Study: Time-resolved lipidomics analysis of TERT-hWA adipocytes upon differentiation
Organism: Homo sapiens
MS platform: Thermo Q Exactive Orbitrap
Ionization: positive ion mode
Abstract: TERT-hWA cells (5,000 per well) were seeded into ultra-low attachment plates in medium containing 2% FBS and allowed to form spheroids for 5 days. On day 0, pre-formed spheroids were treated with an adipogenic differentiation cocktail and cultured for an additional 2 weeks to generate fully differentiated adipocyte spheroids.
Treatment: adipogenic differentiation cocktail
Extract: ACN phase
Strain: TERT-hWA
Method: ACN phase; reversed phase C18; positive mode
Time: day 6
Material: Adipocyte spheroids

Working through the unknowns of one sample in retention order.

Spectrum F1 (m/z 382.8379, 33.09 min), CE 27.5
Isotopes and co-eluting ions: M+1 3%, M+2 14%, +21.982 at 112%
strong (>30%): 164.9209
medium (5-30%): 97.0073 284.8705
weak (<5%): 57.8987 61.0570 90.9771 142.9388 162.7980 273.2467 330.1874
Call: Reads as inorganic or metal-containing ion. (p = 0.80)

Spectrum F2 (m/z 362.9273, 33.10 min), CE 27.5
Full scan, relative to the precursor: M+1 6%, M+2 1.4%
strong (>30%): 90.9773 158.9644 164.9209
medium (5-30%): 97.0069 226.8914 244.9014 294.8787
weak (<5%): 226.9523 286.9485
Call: Reads as inorganic or metal-containing ion. (p = 0.80)

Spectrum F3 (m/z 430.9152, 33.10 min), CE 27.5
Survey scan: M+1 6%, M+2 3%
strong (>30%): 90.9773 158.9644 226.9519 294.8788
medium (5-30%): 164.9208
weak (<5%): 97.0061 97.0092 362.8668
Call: Likely salt cluster ion: C6H6O12Na7+. (p = 0.84)

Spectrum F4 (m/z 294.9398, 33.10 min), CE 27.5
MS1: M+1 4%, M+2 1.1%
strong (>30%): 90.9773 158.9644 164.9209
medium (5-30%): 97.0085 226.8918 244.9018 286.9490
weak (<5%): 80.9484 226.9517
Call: Reads as inorganic or metal-containing ion. (p = 0.80)

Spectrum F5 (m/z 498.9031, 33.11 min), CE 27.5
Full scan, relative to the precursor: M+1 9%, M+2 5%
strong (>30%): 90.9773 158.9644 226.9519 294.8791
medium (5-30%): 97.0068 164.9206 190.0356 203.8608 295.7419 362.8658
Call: Reads as inorganic or metal-containing ion. (p = 0.80)

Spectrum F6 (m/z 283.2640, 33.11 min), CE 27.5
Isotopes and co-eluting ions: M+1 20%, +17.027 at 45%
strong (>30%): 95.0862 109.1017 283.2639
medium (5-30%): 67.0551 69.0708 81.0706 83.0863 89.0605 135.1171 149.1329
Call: Likely formula C18H34O2 ([M+H]+, ion C18H35O2+). (p = 0.79).
Fragment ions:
67.0551 C5H7+
69.0708 C5H9+
81.0706 C6H9+
83.0863 C6H11+
95.0862 C7H11+ loss of C11H24O2
109.1017 C8H13+ loss of C10H22O2
135.1171 C10H15+ loss of C8H20O2
149.1329 C11H17+ loss of C7H18O2
283.2639 C18H35O2+ precursor

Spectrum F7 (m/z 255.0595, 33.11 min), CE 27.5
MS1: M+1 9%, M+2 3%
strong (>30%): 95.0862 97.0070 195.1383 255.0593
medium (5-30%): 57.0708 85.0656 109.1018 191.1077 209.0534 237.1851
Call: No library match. Formula: undetermined. Neutral losses: CH2O2 to 209.0534.

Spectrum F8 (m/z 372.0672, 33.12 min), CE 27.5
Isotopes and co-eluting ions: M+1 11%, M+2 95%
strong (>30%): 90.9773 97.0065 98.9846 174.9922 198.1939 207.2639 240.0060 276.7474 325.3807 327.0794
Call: Reads as inorganic or metal-containing ion. A better scan would help confirm this. (p = 0.78)

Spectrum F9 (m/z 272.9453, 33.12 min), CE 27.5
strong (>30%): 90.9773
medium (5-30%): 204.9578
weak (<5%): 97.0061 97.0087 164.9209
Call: Reads as inorganic or metal-containing ion. (p = 0.80) The spectrum may be mixed.

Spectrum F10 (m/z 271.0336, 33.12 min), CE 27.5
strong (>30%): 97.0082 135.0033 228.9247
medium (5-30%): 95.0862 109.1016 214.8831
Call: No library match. Formula: undetermined. The spectrum may be mixed.

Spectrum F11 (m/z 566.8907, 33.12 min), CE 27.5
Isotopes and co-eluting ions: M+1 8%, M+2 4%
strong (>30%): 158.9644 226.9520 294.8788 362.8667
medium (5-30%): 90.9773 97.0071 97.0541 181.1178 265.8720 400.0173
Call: Reads as inorganic or metal-containing ion. (p = 0.80)

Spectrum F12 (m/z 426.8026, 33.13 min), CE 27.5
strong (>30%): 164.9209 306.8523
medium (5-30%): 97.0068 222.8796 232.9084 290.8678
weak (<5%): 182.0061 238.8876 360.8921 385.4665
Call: Reads as inorganic or metal-containing ion. (p = 0.80) The spectrum may be mixed.

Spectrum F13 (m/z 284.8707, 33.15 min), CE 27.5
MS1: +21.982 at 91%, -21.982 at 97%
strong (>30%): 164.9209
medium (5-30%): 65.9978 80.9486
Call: Reads as inorganic or metal-containing ion. (p = 0.80)

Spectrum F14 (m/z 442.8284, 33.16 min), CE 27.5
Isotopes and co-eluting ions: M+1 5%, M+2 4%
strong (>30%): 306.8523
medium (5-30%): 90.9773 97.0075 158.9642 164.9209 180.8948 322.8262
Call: Reads as inorganic or metal-containing ion. (p = 0.80)

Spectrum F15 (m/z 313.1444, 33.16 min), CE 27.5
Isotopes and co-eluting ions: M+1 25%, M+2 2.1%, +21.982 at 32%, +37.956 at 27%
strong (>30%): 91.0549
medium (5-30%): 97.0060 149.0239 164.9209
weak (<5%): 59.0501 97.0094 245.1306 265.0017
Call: [M+H]+ of C19H20O4; probably Benzyl butyl phthalate, CCCCOC(=O)c1ccccc1C(=O)OCc1ccccc1 or a near isomer. A better scan would help confirm this. (p = 0.74).
Fragment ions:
91.0549 C7H7+
149.0239 C8H5O3+ loss of C11H16O
Chance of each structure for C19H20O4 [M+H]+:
0.74 Benzyl butyl phthalate, CCCCOC(=O)c1ccccc1C(=O)OCc1ccccc1
0.26 something else
